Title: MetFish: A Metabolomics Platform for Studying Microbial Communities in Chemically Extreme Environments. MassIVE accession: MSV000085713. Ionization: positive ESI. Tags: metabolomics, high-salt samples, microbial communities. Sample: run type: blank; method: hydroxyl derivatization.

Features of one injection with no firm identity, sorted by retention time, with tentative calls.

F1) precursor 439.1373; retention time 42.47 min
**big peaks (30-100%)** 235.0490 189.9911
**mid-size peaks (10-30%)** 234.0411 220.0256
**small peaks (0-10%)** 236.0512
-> Tentative formulas, best first: C16H27N2O10S+ 0.12.

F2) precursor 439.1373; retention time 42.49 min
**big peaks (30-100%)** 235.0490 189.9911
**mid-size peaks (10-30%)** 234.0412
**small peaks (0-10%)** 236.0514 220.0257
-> Tentative formulas, best first: C16H27N2O10S+ 0.11.

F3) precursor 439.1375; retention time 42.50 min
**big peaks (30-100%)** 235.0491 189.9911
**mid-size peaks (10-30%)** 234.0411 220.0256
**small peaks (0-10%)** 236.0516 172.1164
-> Tentative formulas, best first: C16H27N2O10S+ 0.15.

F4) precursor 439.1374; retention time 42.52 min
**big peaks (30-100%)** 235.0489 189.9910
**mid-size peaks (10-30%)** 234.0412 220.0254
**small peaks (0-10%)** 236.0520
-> Tentative formulas, best first: C16H27N2O10S+ 0.16.

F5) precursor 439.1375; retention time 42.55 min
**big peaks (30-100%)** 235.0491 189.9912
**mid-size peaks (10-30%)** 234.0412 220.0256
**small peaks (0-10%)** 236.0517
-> Tentative formulas, best first: C16H27N2O10S+ 0.18.

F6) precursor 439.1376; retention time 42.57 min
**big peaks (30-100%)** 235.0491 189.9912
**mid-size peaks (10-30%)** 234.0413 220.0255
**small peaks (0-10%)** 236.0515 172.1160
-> Tentative formulas, best first: C16H27N2O10S+ 0.17.

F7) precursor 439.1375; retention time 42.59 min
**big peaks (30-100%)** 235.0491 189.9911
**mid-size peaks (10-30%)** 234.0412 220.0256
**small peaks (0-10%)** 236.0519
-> Tentative formulas, best first: C16H27N2O10S+ 0.16.

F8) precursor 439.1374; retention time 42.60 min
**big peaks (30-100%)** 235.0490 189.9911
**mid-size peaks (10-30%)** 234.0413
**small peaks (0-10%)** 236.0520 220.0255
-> Tentative formulas, best first: C16H27N2O10S+ 0.16.

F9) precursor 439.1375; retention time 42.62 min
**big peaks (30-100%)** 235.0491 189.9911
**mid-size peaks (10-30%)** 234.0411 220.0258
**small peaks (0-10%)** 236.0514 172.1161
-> Tentative formulas, best first: C16H27N2O10S+ 0.17.

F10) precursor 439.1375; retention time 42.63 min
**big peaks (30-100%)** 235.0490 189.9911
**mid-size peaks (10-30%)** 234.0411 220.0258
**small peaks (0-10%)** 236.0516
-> Tentative formulas, best first: C16H27N2O10S+ 0.16.

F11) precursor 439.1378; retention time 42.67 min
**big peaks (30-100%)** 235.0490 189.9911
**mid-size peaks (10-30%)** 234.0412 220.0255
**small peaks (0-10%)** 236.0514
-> Tentative formulas, best first: C16H27N2O10S+ 0.19.

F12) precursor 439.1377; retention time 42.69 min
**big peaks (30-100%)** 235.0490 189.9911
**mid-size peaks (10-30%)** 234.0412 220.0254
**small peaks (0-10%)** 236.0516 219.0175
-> Tentative formulas, best first: C16H27N2O10S+ 0.17.

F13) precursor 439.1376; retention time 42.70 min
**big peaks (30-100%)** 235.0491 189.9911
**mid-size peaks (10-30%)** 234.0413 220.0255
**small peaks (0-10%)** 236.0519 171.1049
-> Tentative formulas, best first: C16H27N2O10S+ 0.16.

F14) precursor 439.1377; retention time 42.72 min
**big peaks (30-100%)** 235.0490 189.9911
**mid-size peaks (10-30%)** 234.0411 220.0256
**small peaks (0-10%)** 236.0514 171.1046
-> Tentative formulas, best first: C16H27N2O10S+ 0.17.

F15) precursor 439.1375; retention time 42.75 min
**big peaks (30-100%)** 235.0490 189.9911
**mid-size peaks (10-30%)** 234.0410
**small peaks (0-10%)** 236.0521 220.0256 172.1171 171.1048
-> Tentative formulas, best first: C16H27N2O10S+ 0.16.

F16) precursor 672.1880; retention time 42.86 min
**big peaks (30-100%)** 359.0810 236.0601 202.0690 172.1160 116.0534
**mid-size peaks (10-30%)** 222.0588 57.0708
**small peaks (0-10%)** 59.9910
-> Tentative formulas, best first: C31H39KNO11S+ 0.12. Low-mass fragments fit 57.0708 C4H9+.

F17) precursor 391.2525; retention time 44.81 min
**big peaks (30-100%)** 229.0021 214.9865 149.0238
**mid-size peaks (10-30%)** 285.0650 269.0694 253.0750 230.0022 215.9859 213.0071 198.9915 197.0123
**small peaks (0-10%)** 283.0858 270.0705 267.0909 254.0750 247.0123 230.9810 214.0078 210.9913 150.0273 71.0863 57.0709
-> Low-mass fragments fit 71.0863 C5H11+, 57.0709 C4H9+.

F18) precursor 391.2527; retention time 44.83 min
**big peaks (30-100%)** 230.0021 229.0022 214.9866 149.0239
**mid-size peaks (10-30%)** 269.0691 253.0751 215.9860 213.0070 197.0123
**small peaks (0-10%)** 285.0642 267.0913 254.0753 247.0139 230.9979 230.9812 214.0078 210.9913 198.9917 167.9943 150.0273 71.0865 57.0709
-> Low-mass fragments fit 71.0865 C5H11+, 57.0709 C4H9+.

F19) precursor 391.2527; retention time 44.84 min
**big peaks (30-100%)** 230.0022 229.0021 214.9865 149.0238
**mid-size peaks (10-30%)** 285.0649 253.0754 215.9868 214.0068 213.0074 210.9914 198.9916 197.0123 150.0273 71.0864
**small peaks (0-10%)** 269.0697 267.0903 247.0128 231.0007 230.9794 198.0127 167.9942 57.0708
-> Low-mass fragments fit 71.0864 C5H11+, 57.0708 C4H9+.

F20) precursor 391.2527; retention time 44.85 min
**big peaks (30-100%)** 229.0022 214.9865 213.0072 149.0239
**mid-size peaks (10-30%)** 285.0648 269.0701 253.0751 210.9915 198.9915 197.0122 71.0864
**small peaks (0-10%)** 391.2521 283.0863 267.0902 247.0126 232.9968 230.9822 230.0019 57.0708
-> Low-mass fragments fit 71.0864 C5H11+, 57.0708 C4H9+.

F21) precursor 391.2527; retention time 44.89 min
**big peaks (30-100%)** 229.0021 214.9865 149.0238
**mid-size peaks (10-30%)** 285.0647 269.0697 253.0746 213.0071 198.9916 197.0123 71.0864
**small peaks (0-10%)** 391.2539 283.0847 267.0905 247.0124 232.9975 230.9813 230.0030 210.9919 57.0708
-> Low-mass fragments fit 71.0864 C5H11+, 57.0708 C4H9+.

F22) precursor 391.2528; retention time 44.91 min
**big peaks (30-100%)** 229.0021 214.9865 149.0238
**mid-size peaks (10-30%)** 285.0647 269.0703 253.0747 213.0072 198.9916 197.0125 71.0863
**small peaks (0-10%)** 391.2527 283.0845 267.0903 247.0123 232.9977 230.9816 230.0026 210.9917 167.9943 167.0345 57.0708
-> Low-mass fragments fit 71.0863 C5H11+, 57.0708 C4H9+.
